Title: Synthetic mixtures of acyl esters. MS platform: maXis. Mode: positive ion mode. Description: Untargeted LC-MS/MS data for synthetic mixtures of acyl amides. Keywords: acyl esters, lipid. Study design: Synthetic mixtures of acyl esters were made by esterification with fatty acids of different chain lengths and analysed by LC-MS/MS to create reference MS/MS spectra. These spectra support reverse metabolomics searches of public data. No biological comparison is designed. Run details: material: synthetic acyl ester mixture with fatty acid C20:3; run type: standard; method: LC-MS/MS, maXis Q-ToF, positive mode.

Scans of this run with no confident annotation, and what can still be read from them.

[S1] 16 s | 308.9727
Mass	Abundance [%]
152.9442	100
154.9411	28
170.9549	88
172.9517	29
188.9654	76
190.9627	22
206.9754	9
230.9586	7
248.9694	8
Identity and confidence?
Reads as inorganic or metal-containing ion.

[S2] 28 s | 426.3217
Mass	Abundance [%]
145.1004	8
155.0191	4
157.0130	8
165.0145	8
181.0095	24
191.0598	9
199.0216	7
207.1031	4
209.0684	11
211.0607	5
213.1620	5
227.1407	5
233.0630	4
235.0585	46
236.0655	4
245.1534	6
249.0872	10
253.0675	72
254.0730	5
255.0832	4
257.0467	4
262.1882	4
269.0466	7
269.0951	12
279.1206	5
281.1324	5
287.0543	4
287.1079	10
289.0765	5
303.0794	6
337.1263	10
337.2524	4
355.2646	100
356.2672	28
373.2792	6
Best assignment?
Ion formula C24H44NO5+; adduct and structure open. Much of the strong signal is not assigned to this ion.

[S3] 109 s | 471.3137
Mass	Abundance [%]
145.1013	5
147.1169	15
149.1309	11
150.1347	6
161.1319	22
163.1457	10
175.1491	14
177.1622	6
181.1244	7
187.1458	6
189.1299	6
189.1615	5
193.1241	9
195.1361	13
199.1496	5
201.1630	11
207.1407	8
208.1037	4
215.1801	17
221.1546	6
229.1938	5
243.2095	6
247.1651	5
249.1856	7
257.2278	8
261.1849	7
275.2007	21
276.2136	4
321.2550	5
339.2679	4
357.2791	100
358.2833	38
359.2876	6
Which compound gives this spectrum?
No confident formula. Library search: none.

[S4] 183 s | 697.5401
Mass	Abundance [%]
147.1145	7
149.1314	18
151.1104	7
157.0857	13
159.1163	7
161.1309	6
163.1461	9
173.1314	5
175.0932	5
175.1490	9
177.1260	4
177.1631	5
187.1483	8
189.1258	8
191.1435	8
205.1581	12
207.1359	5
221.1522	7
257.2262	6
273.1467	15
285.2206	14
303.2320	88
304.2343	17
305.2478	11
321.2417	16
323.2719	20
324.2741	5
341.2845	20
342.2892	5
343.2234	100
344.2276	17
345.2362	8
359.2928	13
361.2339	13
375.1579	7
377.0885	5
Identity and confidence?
By mass alone: 173.1314 C13H17+, 159.1163 C12H15+, 157.0857 C8H13O3+. No confident formula. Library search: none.

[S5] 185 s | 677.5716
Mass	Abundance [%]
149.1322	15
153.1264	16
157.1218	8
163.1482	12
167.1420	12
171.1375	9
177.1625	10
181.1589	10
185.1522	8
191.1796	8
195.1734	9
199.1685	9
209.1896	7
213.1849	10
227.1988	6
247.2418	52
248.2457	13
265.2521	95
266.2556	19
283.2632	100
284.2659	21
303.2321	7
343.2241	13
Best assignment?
Ion formula probably C42H77O6+. A better scan would help confirm this.
Peaks:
- m/z 303.2321 C20H31O2+
- m/z 283.2632 C18H35O2+
- m/z 265.2521 C18H33O+
- m/z 247.2418 C18H31+
- m/z 213.1849 C13H25O2+
- m/z 209.1896 C14H25O+
- m/z 199.1685 C12H23O2+
- m/z 195.1734 C13H23O+
- m/z 191.1796 C14H23+
- m/z 181.1589 C12H21O+
- m/z 177.1625 C13H21+
- m/z 171.1375 C10H19O2+
- m/z 167.1420 C11H19O+
- m/z 157.1218 C9H17O2+
- m/z 153.1264 C10H17O+

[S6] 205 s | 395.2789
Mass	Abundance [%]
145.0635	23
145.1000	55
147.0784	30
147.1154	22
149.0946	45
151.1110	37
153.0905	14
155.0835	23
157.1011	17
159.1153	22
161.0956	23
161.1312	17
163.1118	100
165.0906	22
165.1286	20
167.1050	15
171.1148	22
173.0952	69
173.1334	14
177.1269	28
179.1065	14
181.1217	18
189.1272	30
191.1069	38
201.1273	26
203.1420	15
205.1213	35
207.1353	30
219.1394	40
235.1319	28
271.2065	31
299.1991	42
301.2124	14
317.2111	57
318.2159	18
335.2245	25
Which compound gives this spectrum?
Ion formula probably C23H39O5+.
Peaks:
- m/z 317.2111 C20H29O3+ loss of C3H10O2
- m/z 299.1991 C20H27O2+ loss of C3H12O3
- m/z 235.1319 C14H19O3+
- m/z 205.1213 C13H17O2+
- m/z 203.1420 C14H19O+
- m/z 201.1273 C14H17O+
- m/z 191.1069 C12H15O2+
- m/z 189.1272 C13H17O+
- m/z 181.1217 C11H17O2+
- m/z 179.1065 C11H15O2+
- m/z 177.1269 C12H17O+
- m/z 173.0952 C12H13O+
- m/z 165.0906 C10H13O2+
- m/z 163.1118 C11H15O+
- m/z 161.0956 C11H13O+
- m/z 157.1011 C12H13+
- m/z 153.0905 C9H13O2+

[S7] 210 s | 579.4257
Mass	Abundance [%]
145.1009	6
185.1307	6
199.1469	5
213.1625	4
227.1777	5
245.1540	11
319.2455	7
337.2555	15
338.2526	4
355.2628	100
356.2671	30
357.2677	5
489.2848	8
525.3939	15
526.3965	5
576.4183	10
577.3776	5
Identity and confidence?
Precursor loses 3 H2O to 525.3939. No confident formula. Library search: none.

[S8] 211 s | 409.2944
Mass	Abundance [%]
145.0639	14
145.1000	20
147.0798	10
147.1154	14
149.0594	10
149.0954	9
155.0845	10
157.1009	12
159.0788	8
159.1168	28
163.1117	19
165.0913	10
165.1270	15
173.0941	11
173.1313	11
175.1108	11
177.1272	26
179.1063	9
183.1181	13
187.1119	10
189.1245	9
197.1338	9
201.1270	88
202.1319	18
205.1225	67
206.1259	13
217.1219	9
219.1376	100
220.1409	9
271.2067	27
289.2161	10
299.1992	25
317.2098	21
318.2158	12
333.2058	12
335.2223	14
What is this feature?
Ion C24H41O5+, likely [M+H]+ of C24H40O5; structure open.
Peaks:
- m/z 335.2223 C20H31O4+ loss of C4H10O
- m/z 289.2161 C19H29O2+
- m/z 219.1376 C14H19O2+
- m/z 217.1219 C14H17O2+
- m/z 205.1225 C13H17O2+
- m/z 201.1270 C14H17O+
- m/z 187.1119 C13H15O+
- m/z 179.1063 C11H15O2+
- m/z 177.1272 C12H17O+
- m/z 175.1108 C12H15O+
- m/z 173.1313 C13H17+
- m/z 165.1270 C11H17O+
- m/z 165.0913 C10H13O2+
- m/z 163.1117 C11H15O+
- m/z 159.1168 C12H15+
- m/z 157.1009 C12H13+
- m/z 155.0845 C12H11+
- m/z 149.0954 C10H13O+
- m/z 149.0594 C9H9O2+
- m/z 147.0798 C10H11O+
- m/z 145.0639 C10H9O+

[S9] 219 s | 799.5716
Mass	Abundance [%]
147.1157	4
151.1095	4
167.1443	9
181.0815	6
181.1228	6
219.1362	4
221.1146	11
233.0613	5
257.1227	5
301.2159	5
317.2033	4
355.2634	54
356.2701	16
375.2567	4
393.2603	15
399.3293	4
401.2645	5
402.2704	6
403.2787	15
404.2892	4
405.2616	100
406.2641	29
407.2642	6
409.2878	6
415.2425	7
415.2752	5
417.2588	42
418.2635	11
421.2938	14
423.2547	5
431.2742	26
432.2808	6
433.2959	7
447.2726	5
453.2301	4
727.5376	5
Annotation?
Tentatively CC(CCC(=O)OC1CCC2(C)C(C1)CC(O)C1C2CC(O)C2(C)C(C(C)CCC(=O)O)CCC12)C1CCC2C3C(O)CC4CC(O)CCC4(C)C3CC(O)C12C or a related isomer (C48H78O9, [M+H]+). A better scan would help confirm this.
Possible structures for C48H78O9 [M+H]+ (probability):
- CC(CCC(=O)OC1CCC2(C)C(C1)CC(O)C1C2CC(O)C2(C)C(C(C)CCC(=O)O)CCC12)C1CCC2C3C(O)CC4CC(O)CCC4(C)C3CC(O)C12C, p=0.28
- CC(CCC(=O)OC(=O)CCC(C)C1CCC2C3C(O)CC4CC(O)CCC4(C)C3CC(O)C12C)C1CCC2C3C(O)CC4CC(O)CCC4(C)C3CC(O)C12C, p=0.23
- something else, p=0.49
Peaks:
- m/z 447.2726 C26H39O6+
- m/z 433.2959 C26H41O5+
- m/z 431.2742 C33H35+
- m/z 421.2938 C25H41O5+
- m/z 415.2425 C32H31+
- m/z 409.2878 C31H37+
- m/z 405.2616 C24H37O5+
- m/z 356.2701 C24H36O2+•
- m/z 355.2634 C24H35O2+
- m/z 301.2159 C20H29O2+
- m/z 257.1227 C9H21O8+
- m/z 181.1228 C11H17O2+

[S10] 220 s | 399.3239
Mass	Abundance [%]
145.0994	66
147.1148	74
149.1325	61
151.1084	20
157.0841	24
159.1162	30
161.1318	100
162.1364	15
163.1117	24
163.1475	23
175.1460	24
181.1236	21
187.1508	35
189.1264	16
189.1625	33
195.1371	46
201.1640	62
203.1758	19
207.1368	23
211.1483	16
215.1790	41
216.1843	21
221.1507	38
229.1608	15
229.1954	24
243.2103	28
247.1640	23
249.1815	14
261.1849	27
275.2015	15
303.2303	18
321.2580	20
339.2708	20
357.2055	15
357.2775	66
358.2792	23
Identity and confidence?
Ion formula probably C27H43O2+. Likely class: Steroids and steroid derivatives.
Peaks:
- m/z 357.2775 C24H37O2+ loss of C3H6
- m/z 321.2580 C24H33+ loss of C3H10O2
- m/z 303.2303 C20H31O2+ loss of C7H12
- m/z 261.1849 C17H25O2+
- m/z 243.2103 C18H27+
- m/z 229.1954 C17H25+
- m/z 215.1790 C16H23+
- m/z 211.1483 C16H19+
- m/z 207.1368 C13H19O2+
- m/z 201.1640 C15H21+
- m/z 195.1371 C12H19O2+
- m/z 189.1625 C14H21+
- m/z 189.1264 C13H17O+
- m/z 163.1117 C11H15O+
- m/z 159.1162 C12H15+

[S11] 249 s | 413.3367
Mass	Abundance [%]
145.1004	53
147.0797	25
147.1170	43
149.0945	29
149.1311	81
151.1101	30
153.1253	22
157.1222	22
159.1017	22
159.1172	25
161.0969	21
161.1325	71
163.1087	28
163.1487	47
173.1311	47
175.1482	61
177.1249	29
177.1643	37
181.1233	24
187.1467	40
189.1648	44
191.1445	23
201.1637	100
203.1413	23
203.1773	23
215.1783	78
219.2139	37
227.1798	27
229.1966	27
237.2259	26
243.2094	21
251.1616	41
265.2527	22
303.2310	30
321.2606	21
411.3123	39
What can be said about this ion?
By mass alone: 159.1172 C12H15+, 159.1017 C8H15O3+, 157.1222 C9H17O2+. No confident formula. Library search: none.

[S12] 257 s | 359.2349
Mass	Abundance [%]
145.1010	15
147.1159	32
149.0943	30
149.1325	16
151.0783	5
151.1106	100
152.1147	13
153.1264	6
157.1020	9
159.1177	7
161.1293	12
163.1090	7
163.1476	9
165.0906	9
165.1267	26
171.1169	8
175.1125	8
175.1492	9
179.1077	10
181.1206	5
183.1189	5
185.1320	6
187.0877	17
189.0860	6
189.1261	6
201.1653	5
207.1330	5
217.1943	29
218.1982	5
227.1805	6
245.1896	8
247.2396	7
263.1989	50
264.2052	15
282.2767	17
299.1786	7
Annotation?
Ion formula probably C20H36ClO3+. Another ion of the same compound would help confirm this.
Peaks:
- m/z 245.1896 C17H25O+
- m/z 189.1261 C13H17O+
- m/z 187.0877 C10H16ClO+
- m/z 185.1320 C14H17+
- m/z 171.1169 C13H15+
- m/z 165.1267 C11H17O+
- m/z 165.0906 C10H13O2+
- m/z 153.1264 C10H17O+

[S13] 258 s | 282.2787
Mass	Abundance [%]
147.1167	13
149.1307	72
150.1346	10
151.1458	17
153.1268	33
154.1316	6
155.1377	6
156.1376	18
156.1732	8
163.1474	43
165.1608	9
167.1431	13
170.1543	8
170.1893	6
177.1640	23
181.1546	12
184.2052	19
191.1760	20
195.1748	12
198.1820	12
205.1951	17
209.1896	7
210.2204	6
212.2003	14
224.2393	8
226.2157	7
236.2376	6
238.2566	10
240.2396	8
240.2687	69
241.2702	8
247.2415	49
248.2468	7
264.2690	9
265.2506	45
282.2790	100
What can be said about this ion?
Ion C18H36NO+, likely [M+H]+ of C18H35NO; structure open.

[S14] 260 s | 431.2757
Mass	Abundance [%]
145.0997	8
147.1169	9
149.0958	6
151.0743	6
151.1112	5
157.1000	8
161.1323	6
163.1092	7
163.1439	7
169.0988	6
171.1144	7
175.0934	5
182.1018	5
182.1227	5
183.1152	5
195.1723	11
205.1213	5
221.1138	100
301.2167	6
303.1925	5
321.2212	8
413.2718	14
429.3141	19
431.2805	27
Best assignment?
By mass alone: 149.0958 C10H13O+. Candidate ion formulas, none certain: C24H40NaO5+ (score 0.39, explains 58%). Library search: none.

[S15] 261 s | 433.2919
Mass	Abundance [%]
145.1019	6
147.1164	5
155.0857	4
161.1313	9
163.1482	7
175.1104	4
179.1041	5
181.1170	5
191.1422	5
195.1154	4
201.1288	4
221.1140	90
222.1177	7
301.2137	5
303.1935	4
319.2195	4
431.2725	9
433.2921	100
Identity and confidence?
Ion C24H42NaO5+, likely [M+Na]+ of C24H42O5; structure open. A better scan would help confirm this.
Peaks:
- m/z 433.2921 precursor
- m/z 303.1935 C17H28NaO3+
- m/z 301.2137 C18H30NaO2+
- m/z 221.1140 C11H18NaO3+
- m/z 191.1422 C13H19O+
- m/z 179.1041 C9H16NaO2+
- m/z 175.1104 C12H15O+
- m/z 155.0857 C12H11+

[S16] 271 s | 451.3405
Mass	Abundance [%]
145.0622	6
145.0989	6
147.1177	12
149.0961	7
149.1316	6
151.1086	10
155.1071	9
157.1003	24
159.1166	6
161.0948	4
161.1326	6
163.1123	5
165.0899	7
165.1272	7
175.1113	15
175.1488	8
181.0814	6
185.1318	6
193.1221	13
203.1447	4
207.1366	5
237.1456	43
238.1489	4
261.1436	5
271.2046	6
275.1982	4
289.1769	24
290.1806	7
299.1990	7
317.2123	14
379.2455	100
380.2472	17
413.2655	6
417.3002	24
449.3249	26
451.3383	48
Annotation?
Ion formula probably C27H47O5+. A better scan would help confirm this.
